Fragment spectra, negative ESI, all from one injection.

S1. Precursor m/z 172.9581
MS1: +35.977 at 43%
strong (>30%): 154.9476 [C2H3O4S2- (H2O lost)]
medium (5-30%): 76.9703 [CHO2S- (CH4O3S lost)] 172.9583 [precursor] 136.9375 [C2HO3S2- (2 H2O lost)]
weak (<5%): 78.9873
-> Tentative composition C2H5O5S2-. A better scan would help confirm this. tR 19.4 min. Energy setting: 77.

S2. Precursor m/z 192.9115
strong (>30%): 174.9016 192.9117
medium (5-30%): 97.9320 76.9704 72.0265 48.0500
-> Reads as inorganic or metal-containing ion. A better scan would help confirm this. tR 19.4 min. Energy setting: 77.

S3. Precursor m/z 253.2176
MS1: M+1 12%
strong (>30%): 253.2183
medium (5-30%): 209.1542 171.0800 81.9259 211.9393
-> Ion formula C16H29O2-; adduct and structure open. A better scan would help confirm this. tR 19.3 min. Energy setting: 77.

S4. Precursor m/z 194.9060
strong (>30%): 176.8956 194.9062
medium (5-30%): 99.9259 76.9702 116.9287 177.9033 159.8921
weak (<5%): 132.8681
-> Reads as inorganic or metal-containing ion. tR 19.3 min. Energy setting: 77.

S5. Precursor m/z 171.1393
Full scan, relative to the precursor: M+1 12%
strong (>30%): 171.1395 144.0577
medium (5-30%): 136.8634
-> Ion formula C10H19O2-; adduct and structure open. A better scan would help confirm this. tR 19.4 min. Energy setting: 77.

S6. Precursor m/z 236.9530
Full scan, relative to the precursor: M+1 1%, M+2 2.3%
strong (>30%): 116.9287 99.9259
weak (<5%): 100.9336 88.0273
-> Reads as inorganic or metal-containing ion. A better scan would help confirm this. tR 19.4 min. Energy setting: 77.

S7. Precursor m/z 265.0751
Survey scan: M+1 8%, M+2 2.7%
strong (>30%): 59.0139 [C2H3O2-] 96.9599 [HO4S- (C10H16O2 lost)]
medium (5-30%): 79.9576 225.9491
-> Tentative composition C10H17O6S-. A better scan would help confirm this. tR 19.3 min. Energy setting: 77.

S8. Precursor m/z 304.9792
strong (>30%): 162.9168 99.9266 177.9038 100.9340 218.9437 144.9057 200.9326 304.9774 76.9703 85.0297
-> Reads as inorganic or metal-containing ion. tR 19.4 min. Energy setting: 77.

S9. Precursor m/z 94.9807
strong (>30%): 76.9702 [CHO2S- (H2O lost)] 94.9807 [precursor]
weak (<5%): 55.9846
-> Ion CH3O3S-, likely [M-H]- of CH4O3S; structure open. A better scan would help confirm this. tR 19.4 min. Energy setting: 77.
Structure candidates for CH4O3S [M-H]-, most likely first: Methanesulfonic acid, CS(=O)(=O)O: 29% | C=S(=O)(O)O: 5% | hydroxymethanesulfinic acid, O=S(O)CO: 3% | none of these: 63%

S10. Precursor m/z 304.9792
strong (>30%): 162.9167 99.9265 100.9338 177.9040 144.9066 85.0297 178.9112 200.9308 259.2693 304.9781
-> Reads as inorganic or metal-containing ion. tR 19.4 min. Energy setting: 77.

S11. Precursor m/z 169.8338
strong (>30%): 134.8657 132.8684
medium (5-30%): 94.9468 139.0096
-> Reads as inorganic or metal-containing ion. tR 19.4 min. Energy setting: 77.

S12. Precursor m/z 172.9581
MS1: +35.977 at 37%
strong (>30%): 154.9476 [C2H3O4S2- (H2O lost)]
medium (5-30%): 76.9701 [CHO2S- (CH4O3S lost)]
weak (<5%): 87.9135 56.0096 70.9443
-> Tentative composition C2H5O5S2-. A better scan would help confirm this. tR 19.4 min. Energy setting: 77.

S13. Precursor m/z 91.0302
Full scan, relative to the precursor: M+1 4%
strong (>30%): 91.0303 [precursor] 50.0038 [C3N- (C2H3N lost)]
medium (5-30%): 64.0195 [C4H2N- (HCN lost)] 50.0012 41.0644
-> Ion C5H3N2-, likely [M-H]- of C5H4N2; structure open. tR 19.4 min. Energy setting: 77.
Structure candidates for C5H4N2 [M-H]-, most likely first: Pyrrole-2-carbonitrile, N#Cc1ccc[nH]1: 26% | 1H-pyrrole-3-carbonitrile, N#Cc1cc[nH]c1: 3% | none of these: 71%

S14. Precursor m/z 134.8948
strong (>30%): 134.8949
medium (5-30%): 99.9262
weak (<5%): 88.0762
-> Reads as inorganic or metal-containing ion. A better scan would help confirm this. tR 19.4 min. Energy setting: 77.

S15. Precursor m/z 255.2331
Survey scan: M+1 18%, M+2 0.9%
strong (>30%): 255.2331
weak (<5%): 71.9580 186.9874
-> Tentative composition C16H31O2-. A better scan would help confirm this. tR 19.4 min. Energy setting: 77.

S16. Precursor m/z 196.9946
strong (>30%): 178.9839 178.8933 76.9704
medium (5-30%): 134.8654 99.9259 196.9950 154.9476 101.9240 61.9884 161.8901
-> Reads as inorganic or metal-containing ion. The spectrum may be mixed. tR 19.3 min. Energy setting: 77.

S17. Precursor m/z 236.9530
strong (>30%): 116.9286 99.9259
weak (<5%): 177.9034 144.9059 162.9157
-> Reads as metal adduct ion. tR 19.3 min. Energy setting: 77.

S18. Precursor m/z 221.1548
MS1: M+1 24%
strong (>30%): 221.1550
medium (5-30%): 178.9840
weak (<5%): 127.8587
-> Ion formula C14H21O2-; adduct and structure open. A better scan would help confirm this. tR 19.4 min. Energy setting: 77.

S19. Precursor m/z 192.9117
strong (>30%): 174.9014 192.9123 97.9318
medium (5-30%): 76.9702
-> Reads as inorganic or metal-containing ion. A better scan would help confirm this. tR 19.3 min. Energy setting: 77.

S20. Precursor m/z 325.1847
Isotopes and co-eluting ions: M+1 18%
strong (>30%): 325.1848 [precursor]
medium (5-30%): 79.9574 183.0119 [C8H7O3S- (C10H22 lost)] 119.0513 82.9478 56.9393 166.8673 53.9753
-> Ion C18H29O3S-, likely [M-H]- of C18H30O3S; structure open. Class: Benzene and substituted derivatives. A better scan would help confirm this. tR 19.4 min. Energy setting: 77.
Structure candidates for C18H30O3S [M-H]-, most likely first: 2-dodecylbenzenesulfonic acid, CCCCCCCCCCCCc1ccccc1S(=O)(=O)O: 35% | 4-dodecan-3-ylbenzenesulfonic acid, CCCCCCCCCC(CC)c1ccc(S(=O)(=O)O)cc1: 7% | 2-(4,6,8-trimethylnonan-2-yl)benzenesulfonic acid, CC(C)CC(C)CC(C)CC(C)c1ccccc1S(=O)(=O)O: 6% | Dodecylbenzenesulfonic acid, CCCCCCCCCCCCc1ccc(S(=O)(=O)O)cc1: 5% | 2-dodecan-6-ylbenzenesulfonic acid, CCCCCCC(CCCCC)c1ccccc1S(=O)(=O)O: 3% | none of these: 44%

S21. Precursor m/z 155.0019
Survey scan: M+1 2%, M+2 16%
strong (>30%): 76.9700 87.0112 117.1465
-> Tentative composition C3H7O5S-. tR 19.3 min. Energy setting: 77.

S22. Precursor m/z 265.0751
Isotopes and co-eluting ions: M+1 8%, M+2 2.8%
strong (>30%): 59.0139 [C2H3O2-]
medium (5-30%): 96.9601 [HO4S- (C10H16O2 lost)] 79.9576 75.9687
-> Ion formula C10H17O6S-; adduct and structure open. A better scan would help confirm this. tR 19.4 min. Energy setting: 77.

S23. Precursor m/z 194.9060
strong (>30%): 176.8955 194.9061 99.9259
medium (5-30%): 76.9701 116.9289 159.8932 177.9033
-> Reads as inorganic or metal-containing ion. tR 19.4 min. Energy setting: 77.

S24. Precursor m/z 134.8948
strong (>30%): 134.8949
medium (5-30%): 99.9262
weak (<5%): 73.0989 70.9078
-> Reads as inorganic or metal-containing ion. A better scan would help confirm this. tR 19.3 min. Energy setting: 77.

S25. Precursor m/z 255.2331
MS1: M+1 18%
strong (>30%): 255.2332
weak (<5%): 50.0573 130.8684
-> Tentative composition C16H31O2-. A better scan would help confirm this. tR 19.3 min. Energy setting: 77.

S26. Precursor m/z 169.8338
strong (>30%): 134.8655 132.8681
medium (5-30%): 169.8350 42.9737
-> Reads as inorganic or metal-containing ion. A better scan would help confirm this. tR 19.3 min. Energy setting: 77.

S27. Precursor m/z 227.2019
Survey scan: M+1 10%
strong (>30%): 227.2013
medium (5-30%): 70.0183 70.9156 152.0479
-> Ion formula C14H27O2-; adduct and structure open. A better scan would help confirm this. tR 19.3 min. Energy setting: 77.

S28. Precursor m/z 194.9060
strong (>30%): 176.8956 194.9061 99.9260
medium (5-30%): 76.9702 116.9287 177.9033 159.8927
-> Reads as inorganic or metal-containing ion. tR 19.3 min. Energy setting: 77.

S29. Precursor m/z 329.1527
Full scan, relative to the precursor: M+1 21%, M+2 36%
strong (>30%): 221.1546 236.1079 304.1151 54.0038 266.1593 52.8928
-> Tentative composition C17H26ClO4-. A better scan would help confirm this. Much of the strong signal is not assigned to this ion. tR 19.3 min. Energy setting: 77.

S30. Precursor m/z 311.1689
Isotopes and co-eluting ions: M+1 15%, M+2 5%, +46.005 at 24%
strong (>30%): 311.1692 [precursor]
medium (5-30%): 79.9576 183.0126 [C8H7O3S- (C9H20 lost)] 129.1263
-> Ion C17H27O3S-, likely [M-H]- of C17H28O3S; structure open. Class: Benzene and substituted derivatives. A better scan would help confirm this. tR 19.4 min. Energy setting: 77.
Structure candidates for C17H28O3S [M-H]-, most likely first: 4-undecan-3-ylbenzenesulfonic acid, CCCCCCCCC(CC)c1ccc(S(=O)(=O)O)cc1: 13% | 4-undecan-2-ylbenzenesulfonic acid, CCCCCCCCCC(C)c1ccc(S(=O)(=O)O)cc1: 7% | none of these: 80%

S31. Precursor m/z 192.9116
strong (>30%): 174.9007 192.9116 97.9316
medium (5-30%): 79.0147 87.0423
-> Reads as inorganic or metal-containing ion. tR 19.4 min. Energy setting: 77.

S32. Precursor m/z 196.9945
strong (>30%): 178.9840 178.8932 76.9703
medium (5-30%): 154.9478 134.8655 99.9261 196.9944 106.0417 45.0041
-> Reads as inorganic or metal-containing ion. The spectrum may be mixed. tR 19.4 min. Energy setting: 77.

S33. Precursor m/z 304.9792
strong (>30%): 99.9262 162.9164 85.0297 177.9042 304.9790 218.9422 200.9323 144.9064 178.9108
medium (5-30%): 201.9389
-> Reads as inorganic or metal-containing ion. tR 19.3 min. Energy setting: 77.

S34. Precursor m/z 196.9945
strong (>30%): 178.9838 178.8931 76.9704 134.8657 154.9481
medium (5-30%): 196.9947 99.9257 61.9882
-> Reads as inorganic or metal-containing ion. The spectrum may be mixed. tR 19.4 min. Energy setting: 77.

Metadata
Mass spectrometer: Thermo Orbitrap Exploris 240
Run type: blank
Run details: material: Bacterial cells
Study: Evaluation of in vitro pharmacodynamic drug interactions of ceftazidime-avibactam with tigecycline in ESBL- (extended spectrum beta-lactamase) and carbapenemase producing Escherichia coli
